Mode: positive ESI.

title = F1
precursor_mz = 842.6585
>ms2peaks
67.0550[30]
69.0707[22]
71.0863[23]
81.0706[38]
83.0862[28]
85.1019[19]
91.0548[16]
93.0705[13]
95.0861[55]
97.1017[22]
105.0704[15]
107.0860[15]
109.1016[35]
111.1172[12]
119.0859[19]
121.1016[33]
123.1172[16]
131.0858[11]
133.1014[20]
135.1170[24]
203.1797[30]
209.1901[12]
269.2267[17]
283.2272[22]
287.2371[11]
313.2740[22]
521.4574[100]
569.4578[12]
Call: Low-mass fragments fit 135.1170 C10H15+, 133.1014 C10H13+, 131.0858 C10H11+, 123.1172 C9H15+, 121.1016 C9H13+, 119.0859 C9H11+, 111.1172 C8H15+, 109.1016 C8H13+, 107.0860 C8H11+, 105.0704 C8H9+, 97.1017 C7H13+, 95.0861 C7H11+, 93.0705 C7H9+, 91.0548 C7H7+, 85.1019 C6H13+, 83.0862 C6H11+, 81.0706 C6H9+, 71.0863 C5H11+, 69.0707 C5H9+, 67.0550 C5H7+. Possible markers: 91.0548 (benzyl or tropylium). The spectrum may be mixed. Observed at 18.1 min. Collision energy 27.5.

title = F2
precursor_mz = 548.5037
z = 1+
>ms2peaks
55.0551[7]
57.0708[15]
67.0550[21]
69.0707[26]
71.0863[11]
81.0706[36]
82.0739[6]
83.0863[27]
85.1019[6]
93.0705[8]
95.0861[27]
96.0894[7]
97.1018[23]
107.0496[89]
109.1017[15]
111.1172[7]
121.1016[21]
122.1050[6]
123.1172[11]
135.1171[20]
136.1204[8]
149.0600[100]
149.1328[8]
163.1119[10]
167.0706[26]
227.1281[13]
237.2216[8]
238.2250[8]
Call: Likely Irganox 1076, CCCCCCCCCCCCCCCCCCOC(=O)CCc1cc(C(C)(C)C)c(O)c(C(C)(C)C)c1 or a close isomer (C35H62O3, [M+NH4]+). Class: Fatty Acyls. This scan alone may not settle the call. Observed at 18.1 min. Collision energy 27.5.
Ranked candidates for C35H62O3 [M+NH4]+: Irganox 1076, CCCCCCCCCCCCCCCCCCOC(=O)CCc1cc(C(C)(C)C)c(O)c(C(C)(C)C)c1, p=0.78; other, p=0.22
Peak assignments: m/z 55.0551 C4H7+; m/z 57.0708 C4H9+; m/z 67.0550 C5H7+; m/z 69.0707 C5H9+; m/z 71.0863 C5H11+; m/z 81.0706 C6H9+; m/z 83.0863 C6H11+; m/z 85.1019 C6H13+; m/z 93.0705 C7H9+; m/z 95.0861 C7H11+; m/z 97.1018 C7H13+; m/z 107.0496 C7H7O+; m/z 109.1017 C8H13+; m/z 111.1172 C8H15+; m/z 121.1016 C9H13+; m/z 123.1172 C9H15+; m/z 135.1171 C10H15+; m/z 149.0600 C9H9O2+; m/z 149.1328 C11H17+; m/z 163.1119 C11H15O+; m/z 167.0706 C9H11O3+; m/z 237.2216 C16H29O+

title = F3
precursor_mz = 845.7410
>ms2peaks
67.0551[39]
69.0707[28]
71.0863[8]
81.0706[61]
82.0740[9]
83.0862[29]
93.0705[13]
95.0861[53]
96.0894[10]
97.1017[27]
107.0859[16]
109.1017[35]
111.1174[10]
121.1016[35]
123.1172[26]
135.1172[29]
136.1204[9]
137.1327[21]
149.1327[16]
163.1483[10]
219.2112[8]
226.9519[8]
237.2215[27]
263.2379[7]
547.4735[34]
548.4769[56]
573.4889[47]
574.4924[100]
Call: Ion formula C53H98NO6+; adduct and structure open. Class: Glycerolipids. What was isolated is the M+1 isotope of that ion. Observed at 18.1 min. Collision energy 27.5.

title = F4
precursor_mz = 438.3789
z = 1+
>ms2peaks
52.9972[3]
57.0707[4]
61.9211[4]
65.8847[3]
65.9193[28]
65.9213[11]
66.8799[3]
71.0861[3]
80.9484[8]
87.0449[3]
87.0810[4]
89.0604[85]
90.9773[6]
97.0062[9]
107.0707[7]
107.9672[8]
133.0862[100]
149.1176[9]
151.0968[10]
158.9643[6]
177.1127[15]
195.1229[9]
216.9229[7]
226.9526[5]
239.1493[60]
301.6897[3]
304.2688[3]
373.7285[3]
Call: Likely formula C23H48O6 ([M+NH4]+, ion C23H52NO6+). Class: Organooxygen compounds. Observed at 18.1 min. Collision energy 27.5.
Ranked candidates for C23H48O6 [M+NH4]+: 2-[2-[2-[2-(2-tridecoxyethoxy)ethoxy]ethoxy]ethoxy]ethanol, CCCCCCCCCCCCCOCCOCCOCCOCCOCCO, p=0.13; CCCCCCCCCCCC(C)OCCOCCOCCOCCOCCO (in silico), p=0.08; CCCCCCCC(CCCCC)OCCOCCOCCOCCOCCO, p=0.03; other, p=0.76
Peak assignments: m/z 57.0707 C4H9+; m/z 87.0810 C5H11O+; m/z 107.0707 C4H11O3+; m/z 149.1176 C7H17O3+; m/z 151.0968 C6H15O4+; m/z 195.1229 C8H19O5+; m/z 239.1493 C10H23O6+

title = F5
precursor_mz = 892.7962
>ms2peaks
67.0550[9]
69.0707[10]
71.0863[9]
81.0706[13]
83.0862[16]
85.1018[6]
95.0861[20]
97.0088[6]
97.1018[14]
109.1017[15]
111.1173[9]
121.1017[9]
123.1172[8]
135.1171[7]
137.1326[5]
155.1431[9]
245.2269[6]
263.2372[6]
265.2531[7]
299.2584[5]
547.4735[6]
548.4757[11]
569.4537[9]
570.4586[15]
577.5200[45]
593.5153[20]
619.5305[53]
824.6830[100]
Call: Ion formula C55H106NO7+; adduct and structure open. This scan alone may not settle the call. The spectrum may be mixed. Observed at 18.1 min. Collision energy 27.5.
Peak assignments: m/z 67.0550 C5H7+; m/z 69.0707 C5H9+; m/z 71.0863 C5H11+; m/z 81.0706 C6H9+; m/z 83.0862 C6H11+; m/z 85.1018 C6H13+; m/z 95.0861 C7H11+; m/z 97.1018 C7H13+; m/z 109.1017 C8H13+; m/z 111.1173 C8H15+; m/z 121.1017 C9H13+; m/z 123.1172 C9H15+; m/z 135.1171 C10H15+; m/z 137.1326 C10H17+; m/z 155.1431 C10H19O+; m/z 245.2269 C18H29+; m/z 263.2372 C18H31O+; m/z 265.2531 C18H33O+; m/z 299.2584 C18H35O3+; m/z 547.4735 C35H63O4+; m/z 577.5200 C37H69O4+; m/z 593.5153 C37H69O5+; m/z 619.5305 C39H71O5+

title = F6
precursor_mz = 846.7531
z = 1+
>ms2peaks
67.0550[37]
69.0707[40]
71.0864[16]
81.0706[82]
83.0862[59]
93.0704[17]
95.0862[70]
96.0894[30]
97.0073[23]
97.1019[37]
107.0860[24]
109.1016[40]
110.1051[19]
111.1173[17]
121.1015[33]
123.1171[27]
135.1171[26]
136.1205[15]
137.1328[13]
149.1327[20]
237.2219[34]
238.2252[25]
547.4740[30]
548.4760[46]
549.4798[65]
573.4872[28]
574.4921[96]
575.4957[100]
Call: Ion formula C53H100NO6+; adduct and structure open. Class: Glycerolipids. Observed at 18.2 min. Collision energy 27.5.
Peak assignments: m/z 67.0550 C5H7+; m/z 69.0707 C5H9+; m/z 71.0864 C5H11+; m/z 81.0706 C6H9+; m/z 83.0862 C6H11+; m/z 93.0704 C7H9+; m/z 95.0862 C7H11+; m/z 97.1019 C7H13+; m/z 107.0860 C8H11+; m/z 109.1016 C8H13+; m/z 111.1173 C8H15+; m/z 121.1015 C9H13+; m/z 123.1171 C9H15+; m/z 135.1171 C10H15+; m/z 137.1328 C10H17+; m/z 149.1327 C11H17+; m/z 237.2219 C16H29O+; m/z 547.4740 C35H63O4+

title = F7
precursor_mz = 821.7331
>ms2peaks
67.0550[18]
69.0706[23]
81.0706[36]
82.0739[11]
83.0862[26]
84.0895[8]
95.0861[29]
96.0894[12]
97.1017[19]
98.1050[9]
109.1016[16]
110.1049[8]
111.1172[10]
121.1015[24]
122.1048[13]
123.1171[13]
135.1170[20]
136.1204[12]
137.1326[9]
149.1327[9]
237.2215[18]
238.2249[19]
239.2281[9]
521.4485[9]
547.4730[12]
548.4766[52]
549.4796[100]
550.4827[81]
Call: Ion formula C50H97N2O6+; adduct and structure open. Another ion of the same compound would help confirm this. Observed at 18.2 min. Collision energy 27.5.
Peak assignments: m/z 67.0550 C5H7+; m/z 69.0706 C5H9+; m/z 81.0706 C6H9+; m/z 83.0862 C6H11+; m/z 95.0861 C7H11+; m/z 97.1017 C7H13+; m/z 109.1016 C8H13+; m/z 111.1172 C8H15+; m/z 121.1015 C9H13+; m/z 123.1171 C9H15+; m/z 135.1170 C10H15+; m/z 137.1326 C10H17+; m/z 149.1327 C11H17+; m/z 237.2215 C16H29O+; m/z 547.4730 C35H63O4+

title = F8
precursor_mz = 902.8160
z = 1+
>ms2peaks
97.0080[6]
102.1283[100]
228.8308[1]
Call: Tentative composition C57H108NO6+. Observed at 18.2 min. Collision energy 27.5.

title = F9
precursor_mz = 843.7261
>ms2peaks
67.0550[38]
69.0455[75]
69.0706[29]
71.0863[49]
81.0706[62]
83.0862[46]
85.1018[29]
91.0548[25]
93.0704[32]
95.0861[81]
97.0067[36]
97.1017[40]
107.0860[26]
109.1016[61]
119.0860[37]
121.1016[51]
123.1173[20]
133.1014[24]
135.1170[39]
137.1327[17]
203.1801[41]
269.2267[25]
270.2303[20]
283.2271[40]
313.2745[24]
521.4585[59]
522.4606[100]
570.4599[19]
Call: Ion formula C53H96NO6+; adduct and structure open. Class: Glycerolipids. What was isolated is the M+1 isotope of that ion. Observed at 18.2 min. Collision energy 27.5.

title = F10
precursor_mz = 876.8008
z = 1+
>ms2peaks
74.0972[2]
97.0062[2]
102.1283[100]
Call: Ion formula C55H106NO6+; adduct and structure open. Class: Glycerolipids. This scan alone may not settle the call. Observed at 18.3 min. Collision energy 27.5.

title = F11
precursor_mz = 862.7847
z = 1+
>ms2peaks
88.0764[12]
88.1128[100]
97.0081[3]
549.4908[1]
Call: Tentative composition C54H104NO6+. This scan alone may not settle the call. Observed at 18.3 min. Collision energy 27.5.

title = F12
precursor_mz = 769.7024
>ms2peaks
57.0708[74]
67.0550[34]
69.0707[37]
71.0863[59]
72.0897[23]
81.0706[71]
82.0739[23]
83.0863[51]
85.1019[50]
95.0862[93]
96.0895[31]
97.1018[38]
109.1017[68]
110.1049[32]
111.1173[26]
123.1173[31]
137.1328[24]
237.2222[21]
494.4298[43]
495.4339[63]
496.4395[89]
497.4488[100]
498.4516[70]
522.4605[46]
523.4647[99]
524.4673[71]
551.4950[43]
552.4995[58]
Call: Low-mass fragments fit 137.1328 C10H17+, 123.1173 C9H15+, 111.1173 C8H15+, 109.1017 C8H13+, 97.1018 C7H13+, 95.0862 C7H11+, 85.1019 C6H13+, 83.0863 C6H11+, 81.0706 C6H9+, 71.0863 C5H11+, 69.0707 C5H9+, 67.0550 C5H7+. Observed at 18.3 min. Collision energy 27.5.

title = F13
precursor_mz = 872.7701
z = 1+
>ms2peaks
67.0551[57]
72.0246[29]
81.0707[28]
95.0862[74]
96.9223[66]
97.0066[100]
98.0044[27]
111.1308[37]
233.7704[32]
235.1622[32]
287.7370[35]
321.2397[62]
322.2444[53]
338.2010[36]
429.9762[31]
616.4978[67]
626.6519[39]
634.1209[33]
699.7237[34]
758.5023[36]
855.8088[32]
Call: Tentative composition C55H102NO6+. Observed at 18.3 min. Collision energy 27.5.

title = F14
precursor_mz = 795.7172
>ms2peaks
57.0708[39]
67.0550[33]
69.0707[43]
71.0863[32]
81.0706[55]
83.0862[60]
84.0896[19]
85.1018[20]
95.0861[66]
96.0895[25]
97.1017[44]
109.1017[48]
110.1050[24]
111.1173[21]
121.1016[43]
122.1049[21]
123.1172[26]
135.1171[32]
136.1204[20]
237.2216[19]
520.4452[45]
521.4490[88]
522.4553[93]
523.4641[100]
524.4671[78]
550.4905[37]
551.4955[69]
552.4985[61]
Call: Tentative composition C48H95N2O6+. Another ion of the same compound would help confirm this. Observed at 18.3 min. Collision energy 27.5.
Peak assignments: m/z 57.0708 C4H9+; m/z 67.0550 C5H7+; m/z 69.0707 C5H9+; m/z 71.0863 C5H11+; m/z 81.0706 C6H9+; m/z 83.0862 C6H11+; m/z 85.1018 C6H13+; m/z 95.0861 C7H11+; m/z 97.1017 C7H13+; m/z 109.1017 C8H13+; m/z 111.1173 C8H15+; m/z 121.1016 C9H13+; m/z 123.1172 C9H15+; m/z 135.1171 C10H15+; m/z 237.2216 C16H29O+; m/z 522.4553 C32H60NO4+

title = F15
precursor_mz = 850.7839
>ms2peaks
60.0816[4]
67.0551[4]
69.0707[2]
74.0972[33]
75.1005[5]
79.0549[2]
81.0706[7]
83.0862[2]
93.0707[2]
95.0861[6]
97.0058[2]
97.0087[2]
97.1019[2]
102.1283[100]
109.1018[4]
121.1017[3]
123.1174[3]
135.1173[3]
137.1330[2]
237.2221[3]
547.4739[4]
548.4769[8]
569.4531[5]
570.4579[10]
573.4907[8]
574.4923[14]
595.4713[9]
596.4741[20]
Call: Low-mass fragments fit 102.1283 C6H16N+, 95.0861 C7H11+, 81.0706 C6H9+, 74.0972 C4H12N+. The spectrum may be mixed. Observed at 18.3 min. Collision energy 27.5.

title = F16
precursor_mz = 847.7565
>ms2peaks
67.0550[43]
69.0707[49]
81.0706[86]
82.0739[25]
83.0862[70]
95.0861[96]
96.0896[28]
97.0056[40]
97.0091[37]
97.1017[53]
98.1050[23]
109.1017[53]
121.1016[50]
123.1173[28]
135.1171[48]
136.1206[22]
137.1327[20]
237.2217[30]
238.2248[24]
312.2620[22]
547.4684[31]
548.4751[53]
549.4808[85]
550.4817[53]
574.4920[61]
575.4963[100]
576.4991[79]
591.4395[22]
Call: Tentative composition C53H100NO6+. What was isolated is the M+1 isotope of that ion. Observed at 18.3 min. Collision energy 27.5.

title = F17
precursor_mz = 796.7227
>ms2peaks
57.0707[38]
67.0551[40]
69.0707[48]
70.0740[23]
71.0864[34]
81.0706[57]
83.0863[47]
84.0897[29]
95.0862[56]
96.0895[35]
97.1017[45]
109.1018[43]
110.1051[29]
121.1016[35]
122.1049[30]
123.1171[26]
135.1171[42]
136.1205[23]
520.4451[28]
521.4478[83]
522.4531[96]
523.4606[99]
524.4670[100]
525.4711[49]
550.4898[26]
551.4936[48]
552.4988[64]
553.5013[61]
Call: Low-mass fragments fit 135.1171 C10H15+, 123.1171 C9H15+, 121.1016 C9H13+, 109.1018 C8H13+, 97.1017 C7H13+, 95.0862 C7H11+, 83.0863 C6H11+, 81.0706 C6H9+, 71.0864 C5H11+, 69.0707 C5H9+. Observed at 18.4 min. Collision energy 27.5.

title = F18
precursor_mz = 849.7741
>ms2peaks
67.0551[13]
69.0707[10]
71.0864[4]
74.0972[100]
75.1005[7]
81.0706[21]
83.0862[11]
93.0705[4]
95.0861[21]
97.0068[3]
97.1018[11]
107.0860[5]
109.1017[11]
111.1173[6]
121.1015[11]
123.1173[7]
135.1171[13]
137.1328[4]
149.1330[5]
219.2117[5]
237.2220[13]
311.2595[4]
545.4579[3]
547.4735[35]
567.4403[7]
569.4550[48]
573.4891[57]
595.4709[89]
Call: Low-mass fragments fit 135.1171 C10H15+, 123.1173 C9H15+, 121.1015 C9H13+, 111.1173 C8H15+, 109.1017 C8H13+, 107.0860 C8H11+, 97.1018 C7H13+, 95.0861 C7H11+, 83.0862 C6H11+, 81.0706 C6H9+, 74.0972 C4H12N+, 69.0707 C5H9+, 67.0551 C5H7+. The spectrum may be mixed. Observed at 18.4 min. Collision energy 27.5.

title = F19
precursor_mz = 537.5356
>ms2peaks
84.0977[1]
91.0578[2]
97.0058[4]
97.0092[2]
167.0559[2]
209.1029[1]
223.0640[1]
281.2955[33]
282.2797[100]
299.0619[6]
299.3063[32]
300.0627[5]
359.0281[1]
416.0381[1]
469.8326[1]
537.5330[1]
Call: Likely N-[2-(hexadecanoylamino)ethyl]hexadecanamide, CCCCCCCCCCCCCCCC(=O)NCCNC(=O)CCCCCCCCCCCCCCC or a close isomer (C34H68N2O2, [M+H]+). Class: Fatty Acyls. Observed at 18.4 min. Collision energy 27.5.
Ranked candidates for C34H68N2O2 [M+H]+: N-[2-(hexadecanoylamino)ethyl]hexadecanamide, CCCCCCCCCCCCCCCC(=O)NCCNC(=O)CCCCCCCCCCCCCCC, p=0.73; 2-hexyl-N-[2-(2-hexyldecanoylamino)ethyl]decanamide, CCCCCCCCC(CCCCCC)C(=O)NCCNC(=O)C(CCCCCC)CCCCCCCC, p=0.04; other, p=0.23
Peak assignments: m/z 281.2955 C18H37N2+; m/z 282.2797 C18H36NO+; m/z 299.3063 C18H39N2O+; m/z 537.5330 C34H69N2O2+ precursor

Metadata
Species: Homo sapiens
MS platform: Thermo Q Exactive Orbitrap
Preparation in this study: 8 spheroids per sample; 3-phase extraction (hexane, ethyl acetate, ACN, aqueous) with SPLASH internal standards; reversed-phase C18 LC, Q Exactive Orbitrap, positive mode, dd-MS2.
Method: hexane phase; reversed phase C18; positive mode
Strain: TERT-hWA
Time: day 19
Extract: hexane phase
Material: Adipocyte spheroids
Treatment: adipogenic differentiation cocktail
Project: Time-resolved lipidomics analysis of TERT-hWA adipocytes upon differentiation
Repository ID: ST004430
